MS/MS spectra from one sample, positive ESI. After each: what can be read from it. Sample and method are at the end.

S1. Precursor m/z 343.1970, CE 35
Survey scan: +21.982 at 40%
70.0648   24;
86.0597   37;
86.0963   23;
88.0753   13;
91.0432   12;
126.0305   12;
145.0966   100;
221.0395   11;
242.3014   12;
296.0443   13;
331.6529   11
Ion formula probably C15H27N4O5+. The call may need more than this one scan. Estimated probability 0.74. Retention 3.9 min.
Possible structures for C15H26N4O5 [M+H]+ (probability): Asn-Ile-Pro, CCC(C)C(NC(=O)C(N)CC(N)=O)C(=O)N1CCCC1C(=O)O (0.19) | something else (0.81)

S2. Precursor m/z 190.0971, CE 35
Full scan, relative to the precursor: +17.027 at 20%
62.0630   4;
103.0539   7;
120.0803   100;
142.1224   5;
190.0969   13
Main product ions: 120.0803 C8H10N+, 103.0539 C8H7+. Ion C10H12N3O+, likely [M+H]+ of C10H11N3O; structure open. Estimated probability 0.85. Retention 3.4 min.

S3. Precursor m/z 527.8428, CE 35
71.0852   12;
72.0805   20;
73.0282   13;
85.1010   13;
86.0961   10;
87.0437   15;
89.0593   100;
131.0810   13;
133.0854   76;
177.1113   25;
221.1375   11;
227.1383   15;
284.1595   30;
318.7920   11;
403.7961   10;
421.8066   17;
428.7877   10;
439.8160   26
No confident match or formula. The spectrum may be mixed. Retention 3.7 min.

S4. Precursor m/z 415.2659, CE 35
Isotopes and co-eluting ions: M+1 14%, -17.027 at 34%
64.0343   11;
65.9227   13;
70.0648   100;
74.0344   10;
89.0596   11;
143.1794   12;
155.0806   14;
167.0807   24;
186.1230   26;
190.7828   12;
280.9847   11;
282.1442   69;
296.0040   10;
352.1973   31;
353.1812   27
No confident match or formula. Retention 3.9 min.

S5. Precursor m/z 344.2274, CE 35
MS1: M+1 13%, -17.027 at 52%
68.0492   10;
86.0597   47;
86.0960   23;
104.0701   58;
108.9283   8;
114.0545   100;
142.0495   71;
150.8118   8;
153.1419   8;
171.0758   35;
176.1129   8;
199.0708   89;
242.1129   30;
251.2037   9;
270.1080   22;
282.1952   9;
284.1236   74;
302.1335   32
Unknown. Retention 3.2 min.

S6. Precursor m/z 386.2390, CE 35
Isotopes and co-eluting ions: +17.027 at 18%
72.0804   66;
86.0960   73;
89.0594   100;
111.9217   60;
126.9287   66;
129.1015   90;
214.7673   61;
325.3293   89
Ion formula probably C16H36NO9+. A better scan would help confirm this. Much of the strong signal is not assigned to this ion. Retention 3.3 min.

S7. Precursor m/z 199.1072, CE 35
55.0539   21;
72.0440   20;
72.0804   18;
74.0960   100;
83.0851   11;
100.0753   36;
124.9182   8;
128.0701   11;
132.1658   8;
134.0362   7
Assigned ions: 100.0753 C5H10NO+, 74.0960 C4H12N+. Ion C9H15N2O3+, likely [M+H]+ of C9H14N2O3; structure open. Estimated probability 0.74. The spectrum may be mixed. Retention 3.6 min.

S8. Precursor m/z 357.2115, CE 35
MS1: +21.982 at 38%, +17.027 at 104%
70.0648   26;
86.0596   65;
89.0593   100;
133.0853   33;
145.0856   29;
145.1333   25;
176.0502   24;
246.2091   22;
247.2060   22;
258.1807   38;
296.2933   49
Unassigned. Retention 3.0 min.

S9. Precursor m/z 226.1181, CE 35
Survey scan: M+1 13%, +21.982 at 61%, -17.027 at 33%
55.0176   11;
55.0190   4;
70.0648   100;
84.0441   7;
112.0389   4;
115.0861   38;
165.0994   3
Peaks explained: 115.0861 C5H11N2O+, 84.0441 C4H6NO+, 70.0648 C4H8N+, 55.0176 C3H3O+. Likely 1-[2-(prop-2-enoylamino)acetyl]pyrrolidine-2-carboxamide, C=CC(=O)NCC(=O)N1CCCC1C(N)=O or a close isomer (C10H15N3O3, [M+H]+). Likely class: Carboxylic acids and derivatives. Estimated probability 0.77. Retention 3.3 min.
Possible structures for C10H15N3O3 [M+H]+ (probability): 1-[2-(prop-2-enoylamino)acetyl]pyrrolidine-2-carboxamide, C=CC(=O)NCC(=O)N1CCCC1C(N)=O (0.77) | something else (0.23)

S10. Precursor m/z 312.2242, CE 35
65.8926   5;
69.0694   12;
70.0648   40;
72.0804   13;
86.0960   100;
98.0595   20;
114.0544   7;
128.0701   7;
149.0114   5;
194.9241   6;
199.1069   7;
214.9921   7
No confident match or formula. Retention 2.6 min.

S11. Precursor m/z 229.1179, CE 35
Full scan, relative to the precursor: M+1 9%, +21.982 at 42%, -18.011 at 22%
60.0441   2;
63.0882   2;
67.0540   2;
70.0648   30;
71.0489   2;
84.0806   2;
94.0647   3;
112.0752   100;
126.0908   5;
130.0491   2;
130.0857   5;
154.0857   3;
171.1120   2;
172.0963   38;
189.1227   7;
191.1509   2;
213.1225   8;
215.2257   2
Assigned ions: 172.0963 C8H14NO3+, 130.0857 C6H12NO2+, 126.0908 C7H12NO+, 112.0752 C6H10NO+, 70.0648 C4H8N+. Ion C10H17N2O4+, likely [M+H]+ of C10H16N2O4; structure open. Estimated probability 0.71. Retention 3.6 min.

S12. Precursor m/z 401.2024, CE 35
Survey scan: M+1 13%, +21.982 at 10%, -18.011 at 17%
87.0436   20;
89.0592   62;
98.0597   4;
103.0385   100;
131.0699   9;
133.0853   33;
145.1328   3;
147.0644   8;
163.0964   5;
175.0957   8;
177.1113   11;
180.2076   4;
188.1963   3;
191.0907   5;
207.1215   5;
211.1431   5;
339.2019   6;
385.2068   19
Ranked ion formulas (unconfirmed): C17H29N4O7+ 0.71. Top candidate: [M+H]+ of C17H28N4O7. Assuming C17H29N4O7+: fragments: 133.0853 C6H13O3+, 103.0385 C4H7O3+, 89.0592 C4H9O2+. Retention 3.2 min.

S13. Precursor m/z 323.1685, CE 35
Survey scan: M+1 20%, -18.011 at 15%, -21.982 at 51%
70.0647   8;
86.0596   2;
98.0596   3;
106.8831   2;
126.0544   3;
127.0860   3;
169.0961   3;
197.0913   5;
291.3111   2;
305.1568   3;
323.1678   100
Mass differences fit H2O to 305.1568. Ranked ion formulas (unconfirmed): C13H24N4NaO4+ 0.31. Retention 2.9 min.

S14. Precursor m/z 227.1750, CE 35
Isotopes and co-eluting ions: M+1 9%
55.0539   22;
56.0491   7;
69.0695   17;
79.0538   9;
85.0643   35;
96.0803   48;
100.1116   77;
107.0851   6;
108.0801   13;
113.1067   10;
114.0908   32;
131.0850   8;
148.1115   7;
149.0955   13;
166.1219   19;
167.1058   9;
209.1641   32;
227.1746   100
Mass differences fit H2O to 209.1641. The ion is C12H23N2O2+. A better scan would help confirm this. Estimated probability 0.95. Retention 2.8 min.

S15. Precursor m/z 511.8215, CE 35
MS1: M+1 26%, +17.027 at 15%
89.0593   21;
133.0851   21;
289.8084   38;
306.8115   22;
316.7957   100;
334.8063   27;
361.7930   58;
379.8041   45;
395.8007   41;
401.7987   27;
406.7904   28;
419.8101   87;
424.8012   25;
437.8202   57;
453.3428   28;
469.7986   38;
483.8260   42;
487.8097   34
Likely inorganic or metal-containing ion. Estimated probability 0.65. Retention 3.6 min.

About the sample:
Source: Homo sapiens
Acquired on: Obitrap ID-X Tribrid
Decomposition stage: Fresh
Clinical group: deceased body donor
Material: tibial bone
Time: 2-10 days (fresh, pre-placement)
Method: HILIC, positive ESI, metabolomics
Title: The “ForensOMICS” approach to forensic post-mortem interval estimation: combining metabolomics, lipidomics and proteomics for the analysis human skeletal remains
